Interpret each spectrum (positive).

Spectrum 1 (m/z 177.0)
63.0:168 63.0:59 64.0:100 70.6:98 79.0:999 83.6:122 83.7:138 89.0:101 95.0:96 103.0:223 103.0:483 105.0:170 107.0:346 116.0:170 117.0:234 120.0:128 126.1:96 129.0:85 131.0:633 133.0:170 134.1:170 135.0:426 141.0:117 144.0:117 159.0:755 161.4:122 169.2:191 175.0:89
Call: Tentative composition C6H9O6+. This spectrum alone may not be enough to confirm it. Observed at 60 s. Energy setting: 15.

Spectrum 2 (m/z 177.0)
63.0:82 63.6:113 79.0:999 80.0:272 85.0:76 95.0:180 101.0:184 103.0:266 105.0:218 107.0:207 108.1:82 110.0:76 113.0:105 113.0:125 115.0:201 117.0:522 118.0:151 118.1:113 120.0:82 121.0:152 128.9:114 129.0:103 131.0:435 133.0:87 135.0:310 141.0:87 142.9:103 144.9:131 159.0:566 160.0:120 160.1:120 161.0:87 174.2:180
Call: Tentative composition C6H9O6+. This spectrum alone may not be enough to confirm it. Observed at 169 s. Energy setting: 15.

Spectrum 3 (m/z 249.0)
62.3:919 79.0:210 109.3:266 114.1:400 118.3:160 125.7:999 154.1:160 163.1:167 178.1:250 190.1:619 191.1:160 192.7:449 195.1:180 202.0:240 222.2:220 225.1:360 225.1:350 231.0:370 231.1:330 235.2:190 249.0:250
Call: Tentative composition C11H9N2O5+. This spectrum alone may not be enough to confirm it. Observed at 215 s. Energy setting: 15.

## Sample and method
MS platform: Waters SYNAPT G2-S
